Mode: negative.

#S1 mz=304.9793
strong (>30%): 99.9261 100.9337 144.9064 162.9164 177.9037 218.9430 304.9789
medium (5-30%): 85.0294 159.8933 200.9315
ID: Reads as inorganic or metal-containing ion. Confidence 0.80. tR 19.1 min. Collision energy 77.

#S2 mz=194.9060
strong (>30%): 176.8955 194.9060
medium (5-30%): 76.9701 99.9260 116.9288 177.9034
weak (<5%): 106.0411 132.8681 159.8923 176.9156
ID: Reads as inorganic or metal-containing ion. Confidence 0.80. tR 19.0 min. Collision energy 77.

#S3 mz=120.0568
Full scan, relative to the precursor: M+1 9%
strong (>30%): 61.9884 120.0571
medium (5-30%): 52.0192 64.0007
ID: The ion is C6H6N3-. A better scan would help confirm this. tR 19.1 min. Collision energy 77.

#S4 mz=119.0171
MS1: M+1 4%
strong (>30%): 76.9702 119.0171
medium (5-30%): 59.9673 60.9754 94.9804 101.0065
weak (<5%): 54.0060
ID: Ion formula probably C4H7O2S-. Confidence 0.51. tR 19.0 min. Collision energy 77.
Fragment ions: 119.0171 = C4H7O2S- precursor; 101.0065 = C4H5OS- (loss of H2O); 76.9702 = CHO2S- (loss of C3H6); 60.9754 = CHOS- (loss of C3H6O)

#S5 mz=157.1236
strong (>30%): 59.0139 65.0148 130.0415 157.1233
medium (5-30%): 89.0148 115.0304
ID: Ion C9H17O2-, likely [M-H]- of C9H18O2; structure open. The spectrum may be mixed. tR 19.0 min. Collision energy 77.

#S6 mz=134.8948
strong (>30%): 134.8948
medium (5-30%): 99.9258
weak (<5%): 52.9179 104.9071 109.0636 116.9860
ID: Reads as inorganic or metal-containing ion. A better scan would help confirm this. Confidence 0.78. The spectrum may be mixed. tR 19.0 min. Collision energy 77.

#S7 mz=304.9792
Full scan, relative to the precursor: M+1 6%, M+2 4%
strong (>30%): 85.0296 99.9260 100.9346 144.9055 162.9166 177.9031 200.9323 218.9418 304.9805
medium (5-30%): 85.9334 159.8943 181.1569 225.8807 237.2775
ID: Reads as inorganic or metal-containing ion. Confidence 0.80. tR 19.0 min. Collision energy 77.

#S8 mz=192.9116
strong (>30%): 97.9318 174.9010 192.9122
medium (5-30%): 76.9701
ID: Reads as inorganic or metal-containing ion. A better scan would help confirm this. Confidence 0.78. tR 19.0 min. Collision energy 77.

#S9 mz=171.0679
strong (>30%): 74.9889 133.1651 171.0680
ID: Ion formula probably C9H7N4-. A better scan would help confirm this. The spectrum may be mixed. tR 19.1 min. Collision energy 77.

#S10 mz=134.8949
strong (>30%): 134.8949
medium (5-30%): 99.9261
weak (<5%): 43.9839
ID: Reads as inorganic or metal-containing ion. A better scan would help confirm this. Confidence 0.78. tR 19.1 min. Collision energy 77.

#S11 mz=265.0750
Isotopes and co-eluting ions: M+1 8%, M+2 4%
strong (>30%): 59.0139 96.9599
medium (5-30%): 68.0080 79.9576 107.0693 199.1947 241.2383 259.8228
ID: The ion is C10H17O6S-. A better scan would help confirm this. Confidence 0.93. tR 19.0 min. Collision energy 77.
Fragment ions: 96.9599 = HO4S- (loss of C10H16O2); 59.0139 = C2H3O2-

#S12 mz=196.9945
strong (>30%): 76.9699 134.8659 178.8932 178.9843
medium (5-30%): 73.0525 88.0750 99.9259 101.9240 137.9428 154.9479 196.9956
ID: Reads as inorganic or metal-containing ion. Confidence 0.80. The spectrum may be mixed. tR 19.0 min. Collision energy 77.

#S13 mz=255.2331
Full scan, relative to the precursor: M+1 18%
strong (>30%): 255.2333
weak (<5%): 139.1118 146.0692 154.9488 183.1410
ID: Ion formula probably C16H31O2-. tR 19.1 min. Collision energy 77.

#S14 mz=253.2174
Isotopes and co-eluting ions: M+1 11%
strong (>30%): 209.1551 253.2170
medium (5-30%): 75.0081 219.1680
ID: Tentatively the lipid FA 16:1 (C16H30O2, [M-H]-). tR 19.0 min. Collision energy 77.

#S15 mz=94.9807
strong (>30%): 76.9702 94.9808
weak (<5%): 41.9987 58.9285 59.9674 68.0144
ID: Ion CH3O3S-, likely [M-H]- of CH4O3S; structure open. A better scan would help confirm this. Confidence 0.78. tR 19.1 min. Collision energy 77.
Fragment ions: 94.9808 = CH3O3S- precursor; 76.9702 = CHO2S- (loss of H2O)
Structure candidates for CH4O3S [M-H]-, most likely first: 0.29 Methanesulfonic acid, CS(=O)(=O)O; 0.04 C=S(=O)(O)O; 0.67 none of these

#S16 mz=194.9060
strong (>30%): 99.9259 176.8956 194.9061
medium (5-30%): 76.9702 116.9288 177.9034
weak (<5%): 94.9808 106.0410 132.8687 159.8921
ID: Reads as inorganic or metal-containing ion. Confidence 0.80. tR 19.0 min. Collision energy 77.

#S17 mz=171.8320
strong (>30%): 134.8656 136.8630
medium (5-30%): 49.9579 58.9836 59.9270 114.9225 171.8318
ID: Reads as inorganic or metal-containing ion. A better scan would help confirm this. Confidence 0.78. tR 19.1 min. Collision energy 77.

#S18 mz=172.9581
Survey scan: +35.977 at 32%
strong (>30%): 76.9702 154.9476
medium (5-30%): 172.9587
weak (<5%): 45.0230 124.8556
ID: Ion formula probably C2H5O5S2-. A better scan would help confirm this. Confidence 0.84. tR 19.1 min. Collision energy 77.
Fragment ions: 172.9587 = C2H5O5S2- precursor; 154.9476 = C2H3O4S2- (loss of H2O); 76.9702 = CHO2S- (loss of CH4O3S)

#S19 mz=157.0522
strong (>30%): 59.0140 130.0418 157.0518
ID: The ion is C8H5N4-. A better scan would help confirm this. The spectrum may be mixed. tR 19.1 min. Collision energy 77.

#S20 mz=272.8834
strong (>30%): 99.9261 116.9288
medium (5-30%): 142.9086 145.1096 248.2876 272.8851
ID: Reads as inorganic or metal-containing ion. Confidence 0.65. tR 19.1 min. Collision energy 77.

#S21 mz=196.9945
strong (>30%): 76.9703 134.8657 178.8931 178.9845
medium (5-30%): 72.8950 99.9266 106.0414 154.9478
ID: Reads as inorganic or metal-containing ion. Confidence 0.80. The spectrum may be mixed. tR 19.1 min. Collision energy 77.

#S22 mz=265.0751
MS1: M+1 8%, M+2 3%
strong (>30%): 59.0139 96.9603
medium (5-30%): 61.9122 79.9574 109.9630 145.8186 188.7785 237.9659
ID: The ion is C10H17O6S-. A better scan would help confirm this. Confidence 0.91. tR 19.1 min. Collision energy 77.
Fragment ions: 96.9603 = HO4S- (loss of C10H16O2); 59.0139 = C2H3O2-

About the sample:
Sample origin: Escherichia coli
Mass spectrometer: Thermo Orbitrap Exploris 240
Preparation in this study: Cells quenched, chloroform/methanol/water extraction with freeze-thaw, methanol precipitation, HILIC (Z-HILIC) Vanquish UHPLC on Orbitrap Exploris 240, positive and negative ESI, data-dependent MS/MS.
Run details: time: 4 h; dose: 4x MIC; strain: clinical isolate; material: bacterial cell pellet
Data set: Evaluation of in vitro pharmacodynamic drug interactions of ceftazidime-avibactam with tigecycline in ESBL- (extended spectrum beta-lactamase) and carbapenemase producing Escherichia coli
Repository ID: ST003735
